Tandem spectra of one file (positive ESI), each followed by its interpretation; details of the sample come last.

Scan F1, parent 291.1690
MAJOR at m/z 126.091 [C7H12NO+] 83.086 [C6H11+].
MODERATE at m/z 166.086 [C9H12NO2+] 291.170 [precursor] 55.055 [C4H7+] 250.038 84.960 75.026 273.152.
MINOR at m/z 206.117 [C12H16NO2+ (loss of C4H7NO)] 268.049 165.102 [C9H13N2O+] 138.091 [C8H12NO+] 211.123 [C14H15N2+ (loss of C2H8O3)] 148.076 [C9H10NO+] 229.134 [C14H17N2O+ (loss of C2H6O2)].
Result: Tentative composition C16H23N2O3+. Estimated probability 0.68. Eluted at 2.3 min.

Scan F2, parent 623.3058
MAJOR at m/z 301.154 [C17H21N2O3+] 287.138 [C16H19N2O3+] 305.149 [C16H21N2O4+] 164.071 [C9H10NO2+].
MODERATE at m/z 267.149 [C17H19N2O+] 182.081 [C9H12NO3+] 200.092 [C9H14NO4+] 317.149 [C17H21N2O4+] 166.086 [C9H12NO2+] 245.128 [C14H17N2O2+] 255.149 [C16H19N2O+] 299.138 [C17H19N2O3+] 257.128 [C15H17N2O2+] 138.091 [C8H12NO+] 273.159 [C16H21N2O2+] 127.032 180.102 [C10H14NO2+] 126.091 [C7H12NO+] 136.076 [C8H10NO+] 424.207 [C20H30N3O7+] 94.065 [C6H8N+].
MINOR at m/z 124.076 [C7H10NO+] 302.161 [C14H24NO6+] 303.134 [C16H19N2O4+] 466.236 [C31H32NO3+] 259.144 [C15H19N2O2+] 372.291 [C24H38NO2+] 306.152.
Result: Tentative composition C33H43N4O8+. Estimated probability 0.59. Eluted at 2.8 min.

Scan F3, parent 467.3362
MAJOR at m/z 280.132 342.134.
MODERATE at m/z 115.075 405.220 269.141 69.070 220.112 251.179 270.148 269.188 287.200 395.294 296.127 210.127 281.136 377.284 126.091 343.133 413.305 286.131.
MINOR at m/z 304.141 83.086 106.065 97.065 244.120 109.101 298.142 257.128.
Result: Tentative composition C27H47O6+. The call may need more than this one scan. Eluted at 2.7 min.

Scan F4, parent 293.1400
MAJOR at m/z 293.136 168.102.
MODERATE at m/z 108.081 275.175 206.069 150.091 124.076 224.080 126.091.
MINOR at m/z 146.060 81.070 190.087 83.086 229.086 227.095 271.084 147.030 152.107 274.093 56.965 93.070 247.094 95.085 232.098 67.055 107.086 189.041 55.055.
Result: Small ions: 152.107 C9H14NO+, 150.091 C9H12NO+, 126.091 C7H12NO+, 124.076 C7H10NO+, 108.081 C7H10N+, 95.085 C7H11+, 93.070 C7H9+, 83.086 C6H11+, 81.070 C6H9+, 67.055 C5H7+. No confident formula. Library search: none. Eluted at 2.7 min.

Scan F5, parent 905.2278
MAJOR at m/z 407.113 [C23H19O7+] 361.107 [C22H17O5+].
MODERATE at m/z 315.101 [C21H15O3+].
MINOR at m/z 408.116 362.111.
Result: C48H41O18+; most likely C24H20O9 as [2M+H]+. No structure assigned. Another ion of the same compound would help confirm this. Estimated probability 0.84. Eluted at 2.6 min.

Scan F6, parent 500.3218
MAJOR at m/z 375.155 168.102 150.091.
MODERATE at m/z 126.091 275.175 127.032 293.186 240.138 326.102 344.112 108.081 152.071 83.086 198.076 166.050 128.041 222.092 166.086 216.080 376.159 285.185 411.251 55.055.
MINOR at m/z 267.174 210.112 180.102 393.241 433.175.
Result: Small ions: 152.071 C8H10NO2+, 150.091 C9H12NO+, 126.091 C7H12NO+, 108.081 C7H10N+, 83.086 C6H11+, 55.055 C4H7+. No confident formula. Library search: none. Eluted at 2.7 min.

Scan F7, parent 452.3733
MAJOR at m/z 416.353 [C27H46NO2+ (loss of 2 H2O)] 144.044 [C9H6NO+] 126.091 [C7H12NO+] 309.257 83.086 [C6H11+] 81.070 [C6H9+] 95.085 [C7H11+] 434.365 [C27H48NO3+ (loss of H2O)] 287.200 159.117 [C12H15+] 115.075 [C6H11O2+] 55.055 [C4H7+] 206.118 [C12H16NO2+] 129.091 [C7H13O2+] 145.101 [C11H13+] 353.247 69.070 [C5H9+].
MODERATE at m/z 147.117 [C11H15+] 127.032 109.101 [C8H13+] 435.190 180.102 [C10H14NO2+] 307.242 161.133 [C12H17+] 121.101 [C9H13+] 302.283 [C21H36N+] 107.086 [C8H11+] 111.080 [C7H11O+].
Result: Tentative composition C27H50NO4+. Estimated probability 0.81. Eluted at 2.7 min.

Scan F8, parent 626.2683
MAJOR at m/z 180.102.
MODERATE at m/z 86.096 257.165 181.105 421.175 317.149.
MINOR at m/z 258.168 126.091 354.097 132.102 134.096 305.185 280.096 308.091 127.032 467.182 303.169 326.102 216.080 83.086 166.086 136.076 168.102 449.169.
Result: Small ions: 134.096 C9H12N+, 132.102 C6H14NO2+, 126.091 C7H12NO+, 86.096 C5H12N+. Possible markers: 86.096 (leucine or isoleucine immonium). No confident formula. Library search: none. Eluted at 2.6 min.

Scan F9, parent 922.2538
MAJOR at m/z 407.113 [C23H19O7+].
MODERATE at m/z 470.144 [C24H24NO9+] 361.107 [C22H17O5+].
MINOR at m/z 408.116.
Result: C48H44NO18+; most likely C24H20O9 as [2M+NH4]+. No structure assigned. Another ion of the same compound would help confirm this. Estimated probability 0.84. Eluted at 2.6 min.

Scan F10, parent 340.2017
MAJOR at m/z 164.071 [C9H10NO2+] 182.081.
MODERATE at m/z 289.154 152.071 [C8H10NO2+] 148.076 [C9H10NO+] 165.074 150.055 [C8H8NO2+] 126.091 [C7H12NO+] 290.157 136.076 [C8H10NO+] 197.107 [C13H13N2+].
MINOR at m/z 138.091 [C8H12NO+] 183.085 322.192 [C20H24N3O+ (loss of H2O)] 122.060 [C7H8NO+] 83.086 [C6H11+] 307.164 156.102 [C8H14NO2+] 124.076 [C7H10NO+] 196.097 140.107 [C8H14NO+] 97.065 [C6H9O+] 272.128.
Result: Tentative composition C20H26N3O2+. Estimated probability 0.70. Eluted at 2.3 min.

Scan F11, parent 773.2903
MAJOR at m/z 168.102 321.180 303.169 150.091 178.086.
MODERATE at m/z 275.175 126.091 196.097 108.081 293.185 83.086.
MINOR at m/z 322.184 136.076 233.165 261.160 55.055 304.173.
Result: Small ions: 150.091 C9H12NO+, 136.076 C8H10NO+, 126.091 C7H12NO+, 108.081 C7H10N+, 83.086 C6H11+. No confident formula. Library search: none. Eluted at 2.6 min.

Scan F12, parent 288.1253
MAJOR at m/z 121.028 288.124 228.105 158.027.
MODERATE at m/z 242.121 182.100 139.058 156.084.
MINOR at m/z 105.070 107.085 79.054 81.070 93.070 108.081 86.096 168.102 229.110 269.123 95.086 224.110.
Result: Tentative composition C16H18NO4+. Eluted at 2.4 min.

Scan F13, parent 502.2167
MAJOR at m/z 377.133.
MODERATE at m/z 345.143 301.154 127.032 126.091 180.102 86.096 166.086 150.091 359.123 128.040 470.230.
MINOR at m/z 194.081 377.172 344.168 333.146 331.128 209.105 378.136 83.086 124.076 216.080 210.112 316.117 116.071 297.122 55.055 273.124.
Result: Small ions: 150.091 C9H12NO+, 126.091 C7H12NO+, 124.076 C7H10NO+, 116.071 C5H10NO2+, 86.096 C5H12N+, 83.086 C6H11+, 55.055 C4H7+. No confident formula. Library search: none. Eluted at 2.5 min.

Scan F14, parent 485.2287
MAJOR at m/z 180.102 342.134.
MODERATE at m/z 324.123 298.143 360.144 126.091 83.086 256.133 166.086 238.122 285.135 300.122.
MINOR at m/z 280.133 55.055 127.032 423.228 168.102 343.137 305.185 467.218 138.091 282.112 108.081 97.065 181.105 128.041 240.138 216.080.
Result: Small ions: 138.091 C8H12NO+, 126.091 C7H12NO+, 108.081 C7H10N+, 97.065 C6H9O+, 83.086 C6H11+, 55.055 C4H7+. Formula candidates: C26H33N2O7+ 0.43. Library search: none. Eluted at 2.7 min.

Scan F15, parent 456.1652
MAJOR at m/z 393.134 [C23H21O6+ (loss of CH5NO2)].
MODERATE at m/z 375.123 [C23H19O5+ (loss of CH7NO3)] 329.117 [C22H17O3+] 224.083 [C15H12O2+•] 126.091 357.112 [C23H17O4+ (loss of CH9NO4)] 394.136 127.032 438.266 421.128 [C24H21O7+ (loss of H2O + NH3)].
MINOR at m/z 83.086 [C6H11+] 223.075 [C15H11O2+] 363.113 128.041 409.119 180.102 [C10H14NO2+] 347.128 [C22H19O4+] 216.081 [C16H10N+] 150.091 [C9H12NO+] 55.055 [C4H7+] 208.133 [C12H18NO2+] 86.096 166.087 [C9H12NO2+] 124.076 168.102 [C9H14NO2+] 317.106 376.128 164.071 [C9H10NO2+].
Result: Tentative composition C24H26NO8+. Estimated probability 0.59. Eluted at 2.6 min.

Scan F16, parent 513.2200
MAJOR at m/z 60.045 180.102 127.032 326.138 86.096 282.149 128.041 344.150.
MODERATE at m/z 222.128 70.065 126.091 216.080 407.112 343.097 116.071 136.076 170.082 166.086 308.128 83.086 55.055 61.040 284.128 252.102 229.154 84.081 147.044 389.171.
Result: Small ions: 136.076 C8H10NO+, 126.091 C7H12NO+, 116.071 C5H10NO2+, 86.096 C5H12N+, 84.081 C5H10N+, 83.086 C6H11+, 70.065 C4H8N+, 60.045 C2H6NO+, 55.055 C4H7+. Possible markers: 136.076 (tyrosine immonium), 86.096 (leucine or isoleucine immonium), 84.081 (lysine or pipecolate immonium). No confident formula. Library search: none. Eluted at 2.3 min.

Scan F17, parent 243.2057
MAJOR at m/z 159.149 [C8H19N2O+ (loss of C5H8O)] 86.096 [C5H12N+] 172.087.
MODERATE at m/z 142.123 [C8H16NO+] 243.206 [precursor] 216.077 179.106 187.180 [C10H23N2O+ (loss of C3H4O)] 197.117 170.154 [C10H20NO+ (loss of C3H7NO)] 161.096 165.091 148.075 207.101 119.085 [C9H11+].
MINOR at m/z 194.118 225.112 189.091 200.082 147.080 168.102 133.101 [C10H13+] 225.137 86.060 [C4H8NO+] 236.081 125.059 [C7H9O2+] 170.027 105.070 [C8H9+].
Result: Tentative composition C13H27N2O2+. Estimated probability 0.80. Eluted at 2.3 min.

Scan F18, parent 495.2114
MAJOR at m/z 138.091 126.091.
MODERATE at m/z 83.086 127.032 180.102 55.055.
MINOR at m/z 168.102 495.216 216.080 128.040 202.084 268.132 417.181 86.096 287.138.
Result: Small ions: 138.091 C8H12NO+, 126.091 C7H12NO+, 83.086 C6H11+, 55.055 C4H7+. No confident formula. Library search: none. Eluted at 2.6 min.

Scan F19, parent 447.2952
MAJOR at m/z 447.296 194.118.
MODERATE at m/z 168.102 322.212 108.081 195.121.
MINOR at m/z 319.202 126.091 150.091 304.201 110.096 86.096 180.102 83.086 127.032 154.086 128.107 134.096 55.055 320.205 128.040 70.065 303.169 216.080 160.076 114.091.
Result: Small ions: 154.086 C8H12NO2+, 150.091 C9H12NO+, 134.096 C9H12N+, 128.107 C7H14NO+, 126.091 C7H12NO+, 110.096 C7H12N+, 108.081 C7H10N+, 86.096 C5H12N+, 83.086 C6H11+, 70.065 C4H8N+, 55.055 C4H7+. No confident formula. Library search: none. Eluted at 2.3 min.

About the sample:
Source given for the study: environmental samples
Acquired on: Q Exactive
Study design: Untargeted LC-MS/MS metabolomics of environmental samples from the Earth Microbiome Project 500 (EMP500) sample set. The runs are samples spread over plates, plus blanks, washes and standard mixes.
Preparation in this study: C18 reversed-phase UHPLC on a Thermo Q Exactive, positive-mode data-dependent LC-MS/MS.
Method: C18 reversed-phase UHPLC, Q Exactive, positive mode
Project: EMP 500 Metabolomics
Tags: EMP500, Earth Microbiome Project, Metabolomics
